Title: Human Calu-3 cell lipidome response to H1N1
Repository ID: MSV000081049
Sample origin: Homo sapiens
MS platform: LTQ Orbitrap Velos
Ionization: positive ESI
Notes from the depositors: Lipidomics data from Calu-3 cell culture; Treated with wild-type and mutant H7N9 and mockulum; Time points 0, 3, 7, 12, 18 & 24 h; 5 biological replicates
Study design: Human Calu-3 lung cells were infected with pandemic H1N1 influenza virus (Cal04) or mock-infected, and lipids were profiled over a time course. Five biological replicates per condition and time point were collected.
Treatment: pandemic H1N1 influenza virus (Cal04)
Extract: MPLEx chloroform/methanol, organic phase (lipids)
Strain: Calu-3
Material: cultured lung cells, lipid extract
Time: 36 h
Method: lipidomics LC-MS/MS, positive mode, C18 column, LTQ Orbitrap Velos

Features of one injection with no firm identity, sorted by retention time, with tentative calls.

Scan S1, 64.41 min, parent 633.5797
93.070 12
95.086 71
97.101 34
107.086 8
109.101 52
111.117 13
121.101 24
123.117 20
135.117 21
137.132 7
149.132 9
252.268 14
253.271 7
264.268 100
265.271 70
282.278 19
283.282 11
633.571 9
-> Tentative composition C41H77O4+. A better scan would help confirm this.
Peak formulas, by exact mass: m/z 93.070 C7H9+ | m/z 95.086 C7H11+ | m/z 97.101 C7H13+ | m/z 107.086 C8H11+ | m/z 109.101 C8H13+ | m/z 111.117 C8H15+ | m/z 121.101 C9H13+ | m/z 123.117 C9H15+ | m/z 135.117 C10H15+ | m/z 137.132 C10H17+ | m/z 149.132 C11H17+

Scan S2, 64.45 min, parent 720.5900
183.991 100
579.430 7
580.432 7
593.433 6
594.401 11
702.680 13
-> Tentative composition C40H83NO7P+.

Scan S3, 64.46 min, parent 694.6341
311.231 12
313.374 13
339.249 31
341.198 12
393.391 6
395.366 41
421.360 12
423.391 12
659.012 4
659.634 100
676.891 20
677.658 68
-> Tentative composition C43H84NO5+. Some main peaks are unassigned, so the spectrum may be mixed.

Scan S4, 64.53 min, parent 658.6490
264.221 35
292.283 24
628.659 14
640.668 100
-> The ion is C44H84NO2+. A better scan would help confirm this. Some main peaks are unassigned, so the spectrum may be mixed.

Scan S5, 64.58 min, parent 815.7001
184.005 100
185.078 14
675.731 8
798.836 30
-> Tentative composition C47H96N2O6P+.

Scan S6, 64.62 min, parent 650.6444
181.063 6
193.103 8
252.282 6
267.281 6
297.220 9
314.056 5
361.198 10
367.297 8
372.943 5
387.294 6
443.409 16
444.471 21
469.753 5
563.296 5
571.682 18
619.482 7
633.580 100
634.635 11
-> Tentative composition C42H84NO3+. Some main peaks are unassigned, so the spectrum may be mixed.

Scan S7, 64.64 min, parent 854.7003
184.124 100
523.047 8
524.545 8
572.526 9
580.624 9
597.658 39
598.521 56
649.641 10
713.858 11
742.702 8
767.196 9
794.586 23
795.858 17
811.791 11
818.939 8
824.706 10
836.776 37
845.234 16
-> Tentative composition C50H97NO7P+. A better scan would help confirm this.

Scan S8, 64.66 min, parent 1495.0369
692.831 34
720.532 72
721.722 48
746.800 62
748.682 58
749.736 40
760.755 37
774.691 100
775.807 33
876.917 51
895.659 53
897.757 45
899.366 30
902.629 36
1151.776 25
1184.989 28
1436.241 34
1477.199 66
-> Tentative composition C83H150NO17P2+. Some main peaks are unassigned, so the spectrum may be mixed.

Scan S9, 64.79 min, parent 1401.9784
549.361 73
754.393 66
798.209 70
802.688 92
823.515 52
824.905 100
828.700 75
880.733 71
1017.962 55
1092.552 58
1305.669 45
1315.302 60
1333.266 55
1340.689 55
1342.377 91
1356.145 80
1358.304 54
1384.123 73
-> Tentative composition C77H143O17P2+. Another ion of the same compound would help confirm this. Some main peaks are unassigned, so the spectrum may be mixed.

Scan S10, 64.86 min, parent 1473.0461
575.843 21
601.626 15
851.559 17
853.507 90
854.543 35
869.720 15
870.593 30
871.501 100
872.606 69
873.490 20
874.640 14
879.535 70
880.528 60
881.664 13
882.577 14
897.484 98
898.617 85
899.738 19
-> Tentative composition C81H152NO17P2+. Another ion of the same compound would help confirm this. Some main peaks are unassigned, so the spectrum may be mixed.

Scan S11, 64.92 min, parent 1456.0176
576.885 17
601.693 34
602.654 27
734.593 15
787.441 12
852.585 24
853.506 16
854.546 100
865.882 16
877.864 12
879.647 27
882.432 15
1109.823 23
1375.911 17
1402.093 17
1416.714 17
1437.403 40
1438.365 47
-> Tentative composition C81H149O17P2+. Another ion of the same compound would help confirm this. Some main peaks are unassigned, so the spectrum may be mixed.

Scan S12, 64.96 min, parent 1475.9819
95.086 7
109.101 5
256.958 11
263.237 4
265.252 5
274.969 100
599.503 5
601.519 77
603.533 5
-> Tentative composition C81H146NaO17P2+.
Peak formulas, by exact mass: m/z 95.086 C7H11+ | m/z 109.101 C8H13+ | m/z 256.958 C3H8NaO8P2+ | m/z 263.237 C18H31O+ | m/z 265.252 C18H33O+ | m/z 274.969 C3H10NaO9P2+

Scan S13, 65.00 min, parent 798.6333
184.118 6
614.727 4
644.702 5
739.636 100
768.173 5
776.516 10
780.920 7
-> Tentative composition C46H89NO7P+. A better scan would help confirm this.
Peak formulas, by exact mass: m/z 739.636 C45H88O5P+

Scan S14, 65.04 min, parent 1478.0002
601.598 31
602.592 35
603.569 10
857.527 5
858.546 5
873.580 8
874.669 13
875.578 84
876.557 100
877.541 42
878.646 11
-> Tentative composition C81H148NaO17P2+. A better scan would help confirm this. Some main peaks are unassigned, so the spectrum may be mixed.

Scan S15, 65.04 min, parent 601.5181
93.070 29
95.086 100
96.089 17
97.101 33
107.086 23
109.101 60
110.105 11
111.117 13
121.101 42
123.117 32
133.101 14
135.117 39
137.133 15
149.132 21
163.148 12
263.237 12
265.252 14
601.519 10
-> Ion C39H69O4+, likely [M+H-H2O]+ of C39H70O5; structure open.
Peak formulas, by exact mass: m/z 93.070 C7H9+ | m/z 95.086 C7H11+ | m/z 97.101 C7H13+ | m/z 107.086 C8H11+ | m/z 109.101 C8H13+ | m/z 111.117 C8H15+ | m/z 121.101 C9H13+ | m/z 123.117 C9H15+ | m/z 133.101 C10H13+ | m/z 135.117 C10H15+ | m/z 137.133 C10H17+ | m/z 149.132 C11H17+ | m/z 163.148 C12H19+ | m/z 263.237 C18H31O+ | m/z 265.252 C18H33O+ | m/z 601.519 C39H69O4+ precursor

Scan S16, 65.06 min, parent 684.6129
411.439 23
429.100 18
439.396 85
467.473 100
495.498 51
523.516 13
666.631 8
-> The ion is C41H82NO6+. A better scan would help confirm this.

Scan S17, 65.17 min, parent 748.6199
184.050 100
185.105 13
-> Probably PC O-34:0, C42H86NO7P, as [M+H]+.

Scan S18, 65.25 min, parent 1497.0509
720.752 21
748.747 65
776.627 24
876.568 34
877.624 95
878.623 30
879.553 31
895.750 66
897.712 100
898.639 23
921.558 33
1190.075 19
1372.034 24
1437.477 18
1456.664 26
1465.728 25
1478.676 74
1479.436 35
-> Tentative composition C83H152NO17P2+. Some main peaks are unassigned, so the spectrum may be mixed.

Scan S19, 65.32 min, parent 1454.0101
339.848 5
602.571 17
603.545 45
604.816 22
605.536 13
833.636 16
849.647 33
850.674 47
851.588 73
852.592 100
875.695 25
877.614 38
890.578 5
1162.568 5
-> Tentative composition C81H147O17P2+. Another ion of the same compound would help confirm this. Some main peaks are unassigned, so the spectrum may be mixed.

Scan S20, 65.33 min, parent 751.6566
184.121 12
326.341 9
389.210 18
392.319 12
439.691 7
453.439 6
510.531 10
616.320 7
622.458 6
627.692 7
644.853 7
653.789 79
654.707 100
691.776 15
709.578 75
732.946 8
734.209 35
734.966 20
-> Tentative composition C45H87N2O6+. Another ion of the same compound would help confirm this. Some main peaks are unassigned, so the spectrum may be mixed.

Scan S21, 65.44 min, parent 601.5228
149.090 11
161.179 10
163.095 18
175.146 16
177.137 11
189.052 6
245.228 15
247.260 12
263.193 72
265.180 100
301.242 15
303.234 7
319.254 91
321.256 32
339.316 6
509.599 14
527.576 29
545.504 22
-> Tentative composition C39H69O4+. A better scan would help confirm this.

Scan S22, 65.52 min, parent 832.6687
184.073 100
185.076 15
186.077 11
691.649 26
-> Tentative composition C47H93NO8P+. Class: Glycerophospholipids. The selected precursor is its M+2 isotope peak.

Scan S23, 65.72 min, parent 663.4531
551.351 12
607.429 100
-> Likely Tris(2,4-di-tert-butylphenyl)phosphate, CC(C)(C)c1ccc(OP(=O)(Oc2ccc(C(C)(C)C)cc2C(C)(C)C)Oc2ccc(C(C)(C)C)cc2C(C)(C)C)c(C(C)(C)C)c1 (C42H63O4P, [M+H]+). A better scan would help confirm this.
Peak formulas, by exact mass: m/z 607.429 C39H60O3P+
Chance of each structure for C42H63O4P [M+H]+: 74% Tris(2,4-di-tert-butylphenyl)phosphate, CC(C)(C)c1ccc(OP(=O)(Oc2ccc(C(C)(C)C)cc2C(C)(C)C)Oc2ccc(C(C)(C)C)cc2C(C)(C)C)c(C(C)(C)C)c1 | 4% tris(3,5-ditert-butylphenyl) phosphate, CC(C)(C)c1cc(OP(=O)(Oc2cc(C(C)(C)C)cc(C(C)(C)C)c2)Oc2cc(C(C)(C)C)cc(C(C)(C)C)c2)cc(C(C)(C)C)c1 | 22% other

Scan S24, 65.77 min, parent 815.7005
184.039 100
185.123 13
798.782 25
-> Tentative composition C47H96N2O6P+. A better scan would help confirm this.

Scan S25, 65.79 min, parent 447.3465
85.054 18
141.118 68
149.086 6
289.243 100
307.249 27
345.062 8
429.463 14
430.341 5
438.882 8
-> Tentative composition C28H47O4+. A better scan would help confirm this. Some main peaks are unassigned, so the spectrum may be mixed.
